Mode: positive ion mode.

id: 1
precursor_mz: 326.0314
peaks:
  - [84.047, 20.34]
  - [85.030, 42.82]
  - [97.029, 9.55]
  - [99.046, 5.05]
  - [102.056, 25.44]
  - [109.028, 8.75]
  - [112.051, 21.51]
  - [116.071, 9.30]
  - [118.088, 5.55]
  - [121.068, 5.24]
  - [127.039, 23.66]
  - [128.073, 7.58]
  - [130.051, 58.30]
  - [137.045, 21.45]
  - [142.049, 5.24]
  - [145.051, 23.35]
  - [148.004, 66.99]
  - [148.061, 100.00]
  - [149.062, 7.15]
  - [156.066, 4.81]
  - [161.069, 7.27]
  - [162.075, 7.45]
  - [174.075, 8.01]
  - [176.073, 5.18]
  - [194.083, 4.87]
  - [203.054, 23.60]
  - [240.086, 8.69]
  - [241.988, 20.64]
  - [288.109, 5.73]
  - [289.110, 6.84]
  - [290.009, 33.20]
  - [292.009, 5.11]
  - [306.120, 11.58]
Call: Best ion formula, uncertain: C8H17KNO8S+. This ion alone may not settle the call. Estimated probability 0.57. RT 0.3 min.
Peak formulas, by exact mass: 156.066 = C7H10NO3+ | 148.061 = C5H10NO4+ | 145.051 = C6H9O4+ | 142.049 = C6H8NO3+ | 137.045 = C4H9O5+ | 130.051 = C5H8NO3+ | 127.039 = C6H7O3+ | 121.068 = C5H13OS+ | 118.088 = C5H12NO2+ | 116.071 = C5H10NO2+ | 109.028 = C6H5O2+ | 102.056 = C4H8NO2+ | 97.029 = C5H5O2+ | 85.030 = C4H5O2+

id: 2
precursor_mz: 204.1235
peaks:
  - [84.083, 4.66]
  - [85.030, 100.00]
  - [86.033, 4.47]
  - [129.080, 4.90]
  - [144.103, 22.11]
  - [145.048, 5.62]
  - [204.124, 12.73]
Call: Ion formula C9H18NO4+; adduct and structure open. A better scan would help confirm this. RT 0.3 min.

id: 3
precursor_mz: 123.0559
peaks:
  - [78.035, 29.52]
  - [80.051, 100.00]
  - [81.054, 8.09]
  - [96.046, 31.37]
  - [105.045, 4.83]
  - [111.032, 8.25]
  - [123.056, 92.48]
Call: Best ion formula, uncertain: C6H7N2O+. A better scan would help confirm this. Some main peaks are unassigned, so the spectrum may be mixed. RT 0.3 min.

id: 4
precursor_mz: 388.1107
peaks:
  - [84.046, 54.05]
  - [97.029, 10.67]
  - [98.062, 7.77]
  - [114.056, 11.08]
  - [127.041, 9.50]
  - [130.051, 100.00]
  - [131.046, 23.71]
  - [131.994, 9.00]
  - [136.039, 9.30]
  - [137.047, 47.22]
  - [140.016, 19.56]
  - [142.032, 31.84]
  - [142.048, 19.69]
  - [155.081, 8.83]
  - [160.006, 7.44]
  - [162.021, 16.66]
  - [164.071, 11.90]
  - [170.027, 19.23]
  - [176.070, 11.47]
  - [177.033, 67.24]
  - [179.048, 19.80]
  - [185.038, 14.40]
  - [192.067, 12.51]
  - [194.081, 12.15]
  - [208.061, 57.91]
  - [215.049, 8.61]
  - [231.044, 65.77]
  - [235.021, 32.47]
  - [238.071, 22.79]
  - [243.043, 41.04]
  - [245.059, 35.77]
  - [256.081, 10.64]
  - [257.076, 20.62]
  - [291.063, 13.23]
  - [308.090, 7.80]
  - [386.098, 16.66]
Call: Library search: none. Formula: undetermined. Fragments with one fitting formula: 130.051 C5H8NO3+, 114.056 C5H8NO2+, 97.029 C5H5O2+. RT 0.4 min.

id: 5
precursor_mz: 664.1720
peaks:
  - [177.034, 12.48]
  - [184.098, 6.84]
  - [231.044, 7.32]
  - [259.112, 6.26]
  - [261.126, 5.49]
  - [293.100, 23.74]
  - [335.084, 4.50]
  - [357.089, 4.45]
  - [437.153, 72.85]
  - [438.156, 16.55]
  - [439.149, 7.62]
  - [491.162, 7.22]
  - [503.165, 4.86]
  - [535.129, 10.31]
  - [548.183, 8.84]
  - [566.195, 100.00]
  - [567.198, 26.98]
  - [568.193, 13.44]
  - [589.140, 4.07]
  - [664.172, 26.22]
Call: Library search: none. Formula: undetermined. Precursor loses H3PO4 to 566.195, C5H7NO3 to 535.129. RT 0.7 min.

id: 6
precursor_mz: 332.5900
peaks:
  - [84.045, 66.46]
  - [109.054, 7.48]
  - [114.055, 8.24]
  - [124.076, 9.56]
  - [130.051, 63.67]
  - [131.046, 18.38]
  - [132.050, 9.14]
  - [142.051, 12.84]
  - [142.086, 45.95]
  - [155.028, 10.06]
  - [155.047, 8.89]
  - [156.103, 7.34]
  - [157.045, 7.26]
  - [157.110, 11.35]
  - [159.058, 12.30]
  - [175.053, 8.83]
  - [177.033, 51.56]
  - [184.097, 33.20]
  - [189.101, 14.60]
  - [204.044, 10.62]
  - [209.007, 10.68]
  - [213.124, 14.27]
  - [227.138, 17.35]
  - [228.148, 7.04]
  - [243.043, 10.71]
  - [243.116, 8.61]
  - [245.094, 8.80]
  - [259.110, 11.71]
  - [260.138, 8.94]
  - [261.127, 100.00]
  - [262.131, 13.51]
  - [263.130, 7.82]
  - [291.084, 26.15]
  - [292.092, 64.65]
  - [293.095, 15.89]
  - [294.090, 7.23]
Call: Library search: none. Formula: undetermined. Fragments with one fitting formula: 130.051 C5H8NO3+, 114.055 C5H8NO2+, 84.045 C4H6NO+. RT 0.7 min.

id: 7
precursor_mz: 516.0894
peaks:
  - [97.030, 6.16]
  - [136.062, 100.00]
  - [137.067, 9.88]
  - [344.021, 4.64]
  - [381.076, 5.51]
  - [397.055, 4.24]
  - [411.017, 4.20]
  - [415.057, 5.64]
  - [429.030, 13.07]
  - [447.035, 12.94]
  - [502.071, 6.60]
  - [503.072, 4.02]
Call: Tentatively CC(O)C(O)COP(=O)(O)OP(=O)(O)OCC1OC(n2cnc3c(N)ncnc32)C(O)C1O (C14H23N5O12P2, [M+H]+). Estimated probability 0.50. RT 0.8 min.
Peak formulas, by exact mass: 447.035 = C10H17N4O12P2+ (loss of C4H7N) | 344.021 = C11H12N3O6P2+
Ranked candidates for C14H23N5O12P2 [M+H]+: CC(O)C(O)COP(=O)(O)OP(=O)(O)OCC1OC(n2cnc3c(N)ncnc32)C(O)C1O (0.50) | not listed (0.50)

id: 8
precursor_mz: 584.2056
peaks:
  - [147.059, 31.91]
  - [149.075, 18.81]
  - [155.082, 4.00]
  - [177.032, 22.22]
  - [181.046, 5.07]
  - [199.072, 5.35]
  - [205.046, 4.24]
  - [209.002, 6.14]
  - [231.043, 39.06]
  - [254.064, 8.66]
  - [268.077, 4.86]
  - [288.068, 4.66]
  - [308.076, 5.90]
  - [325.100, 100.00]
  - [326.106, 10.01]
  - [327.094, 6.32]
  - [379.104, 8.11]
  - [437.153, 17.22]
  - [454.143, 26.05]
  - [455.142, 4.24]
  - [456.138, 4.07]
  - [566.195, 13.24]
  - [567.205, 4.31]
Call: Best ion formula, uncertain: C21H38N5O10S2+. Estimated probability 0.52. RT 1.8 min.
Peak formulas, by exact mass: 566.195 = C21H36N5O9S2+ (loss of H2O) | 209.002 = C8H5N2O3S+ | 205.046 = C6H9N2O6+ | 199.072 = C8H11N2O4+ | 155.082 = C7H11N2O2+ | 149.075 = C5H13N2OS+ | 147.059 = C5H11N2OS+

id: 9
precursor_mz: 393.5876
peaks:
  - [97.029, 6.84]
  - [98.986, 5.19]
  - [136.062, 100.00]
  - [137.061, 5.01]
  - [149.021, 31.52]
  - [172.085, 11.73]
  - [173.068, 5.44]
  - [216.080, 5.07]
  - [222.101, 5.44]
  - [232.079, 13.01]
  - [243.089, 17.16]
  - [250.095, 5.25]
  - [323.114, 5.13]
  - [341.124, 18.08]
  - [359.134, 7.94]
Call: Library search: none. Formula: undetermined. Fragments with one fitting formula: 137.061 C8H9O2+, 97.029 C5H5O2+. RT 2.5 min.

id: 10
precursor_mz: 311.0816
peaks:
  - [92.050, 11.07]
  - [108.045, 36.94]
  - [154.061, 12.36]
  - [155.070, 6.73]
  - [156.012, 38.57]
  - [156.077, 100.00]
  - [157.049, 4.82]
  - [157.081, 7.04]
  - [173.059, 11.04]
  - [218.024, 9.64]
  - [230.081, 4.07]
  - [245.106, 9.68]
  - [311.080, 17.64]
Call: [M+H]+ of C12H14N4O4S, probably Sulfadimethoxine, COc1cc(NS(=O)(=O)c2ccc(N)cc2)nc(OC)n1. Likely class: Benzene and substituted derivatives. Estimated probability 0.79. RT 3.9 min.
Peak formulas, by exact mass: 311.080 = C12H15N4O4S+ precursor | 218.024 = C6H8N3O4S+ from *S(=O)(=O)Nc1cc(OC)nc(OC)n1 | 173.059 = C9H7N3O+• | 156.077 = C6H10N3O2+ from *Nc1cc(OC)nc(OC)n1 | 156.012 = C6H6NO2S+ from *S(=O)(=O)c1ccc(N)cc1 | 155.070 = C8H11O3+ | 154.061 = C6H8N3O2+ from *Nc1cc(OC)nc(OC)n1 | 108.045 = C6H6NO+ | 92.050 = C6H6N+ from *c1ccc(N)cc1
Ranked candidates for C12H14N4O4S [M+H]+: Sulfadimethoxine, COc1cc(NS(=O)(=O)c2ccc(N)cc2)nc(OC)n1 (0.79) | sulphamoprine, COc1cc(OC)nc(NS(=O)(=O)c2ccc(N)cc2)n1 (0.09) | Sulfadoxine, COc1ncnc(NS(=O)(=O)c2ccc(N)cc2)c1OC (0.05) | not listed (0.07)

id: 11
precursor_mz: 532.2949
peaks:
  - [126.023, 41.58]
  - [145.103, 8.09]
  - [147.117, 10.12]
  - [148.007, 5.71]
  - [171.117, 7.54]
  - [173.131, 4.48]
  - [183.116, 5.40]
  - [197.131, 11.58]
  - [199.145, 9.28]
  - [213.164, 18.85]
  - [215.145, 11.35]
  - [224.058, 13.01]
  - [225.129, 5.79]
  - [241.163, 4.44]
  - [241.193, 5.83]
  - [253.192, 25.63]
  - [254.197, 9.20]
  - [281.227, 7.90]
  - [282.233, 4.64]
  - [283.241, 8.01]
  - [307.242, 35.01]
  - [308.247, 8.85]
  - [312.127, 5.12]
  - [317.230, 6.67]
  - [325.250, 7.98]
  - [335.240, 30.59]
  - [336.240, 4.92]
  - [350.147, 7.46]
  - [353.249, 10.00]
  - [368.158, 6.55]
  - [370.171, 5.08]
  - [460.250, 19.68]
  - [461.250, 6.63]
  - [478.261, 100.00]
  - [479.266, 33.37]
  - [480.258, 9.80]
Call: Best ion formula, uncertain: C26H46NO8S+. A better scan would help confirm this. Estimated probability 0.78. RT 4.1 min.
Peak formulas, by exact mass: 460.250 = C23H40O7S+• | 370.171 = C18H28NO5S+ | 353.249 = C24H33O2+ | 317.230 = C21H33S+ | 312.127 = C15H22NO4S+ | 307.242 = C23H31+ | 281.227 = C21H29+ | 241.163 = C14H25OS+ | 225.129 = C16H17O+ | 213.164 = C16H21+ | 171.117 = C13H15+ | 148.007 = C4H6NO3S+ | 147.117 = C11H15+ | 126.023 = C2H8NO3S+
Ranked candidates for C26H45NO8S [M+H]+: CC(CCC(=O)NCCS(=O)(=O)O)C1CCC2C3C(O)CC4C(O)C(O)CCC4(C)C3CC(O)C12C (0.11) | CCC12CCC(O)CC1C(O)C(O)C1C3CCC(C(C)CCC(=O)NCCS(=O)(=O)O)C3C(O)CC12 (0.05) | not listed (0.84)

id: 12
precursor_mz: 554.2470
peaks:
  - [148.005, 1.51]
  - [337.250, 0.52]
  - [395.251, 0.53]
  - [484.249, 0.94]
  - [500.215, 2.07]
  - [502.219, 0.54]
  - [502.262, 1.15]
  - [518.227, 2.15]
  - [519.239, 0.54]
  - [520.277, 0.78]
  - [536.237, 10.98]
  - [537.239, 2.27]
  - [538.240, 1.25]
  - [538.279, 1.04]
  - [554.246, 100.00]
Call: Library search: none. Formula: undetermined. Precursor loses H2O to 536.237, 2 H2O to 518.227, 3 H2O to 500.215. RT 4.4 min.

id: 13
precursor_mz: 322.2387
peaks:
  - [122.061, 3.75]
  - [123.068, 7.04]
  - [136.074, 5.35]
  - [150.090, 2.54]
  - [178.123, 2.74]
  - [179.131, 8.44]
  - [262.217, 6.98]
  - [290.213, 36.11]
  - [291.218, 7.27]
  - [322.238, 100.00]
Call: Tentatively methyl 12-(5-hydroxy-6-methyl-2-pyridinyl)dodecanoate, COC(=O)CCCCCCCCCCCc1ccc(O)c(C)n1 or a related isomer (C19H31NO3, [M+H]+). Estimated probability 0.51. RT 4.8 min.
Peak formulas, by exact mass: 322.238 = C19H32NO3+ precursor | 290.213 = C18H28NO2+ (loss of CH4O) | 262.217 = C17H28NO+ (loss of C2H4O2) | 179.131 = C11H17NO+• | 178.123 = C11H16NO+ | 123.068 = C7H9NO+• | 122.061 = C7H8NO+
Ranked candidates for C19H31NO3 [M+H]+: methyl 12-(5-hydroxy-6-methyl-2-pyridinyl)dodecanoate, COC(=O)CCCCCCCCCCCc1ccc(O)c(C)n1 (0.27) | not listed (0.73)

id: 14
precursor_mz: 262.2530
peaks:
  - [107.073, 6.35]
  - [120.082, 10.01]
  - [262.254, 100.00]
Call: Best ion formula, uncertain: C18H32N+. Estimated probability 0.58. RT 6.2 min.
Peak formulas, by exact mass: 262.254 = C18H32N+ precursor | 120.082 = C8H10N+ | 107.073 = C7H9N+•

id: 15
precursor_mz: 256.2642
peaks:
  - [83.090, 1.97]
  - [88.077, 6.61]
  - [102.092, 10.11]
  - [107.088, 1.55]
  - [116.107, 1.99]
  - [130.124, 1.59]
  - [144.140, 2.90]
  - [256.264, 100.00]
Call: Likely formula C16H33NO ([M+H]+, ion C16H34NO+). A better scan would help confirm this. Estimated probability 0.84. RT 7.8 min.
Peak formulas, by exact mass: 256.264 = C16H34NO+ precursor | 144.140 = C8H18NO+ | 130.124 = C7H16NO+ | 116.107 = C6H14NO+ | 102.092 = C5H12NO+ | 88.077 = C4H10NO+
Ranked candidates for C16H33NO [M+H]+: amylamine-C11:0, CCCCCCCCCCC(=O)NCCCCC (0.21) | Palmitamide, CCCCCCCCCCCCCCCC(N)=O (0.10) | N-tetradecylacetamide, CCCCCCCCCCCCCCNC(C)=O (0.04) | not listed (0.65)

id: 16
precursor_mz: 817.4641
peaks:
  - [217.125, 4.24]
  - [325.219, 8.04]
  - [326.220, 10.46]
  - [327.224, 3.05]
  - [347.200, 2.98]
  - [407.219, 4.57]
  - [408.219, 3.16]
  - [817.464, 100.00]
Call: Best ion formula, uncertain: C50H66NaO8+. A better scan would help confirm this. RT 8.2 min.

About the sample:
Source: Mus musculus
Acquired on: impact
Preparation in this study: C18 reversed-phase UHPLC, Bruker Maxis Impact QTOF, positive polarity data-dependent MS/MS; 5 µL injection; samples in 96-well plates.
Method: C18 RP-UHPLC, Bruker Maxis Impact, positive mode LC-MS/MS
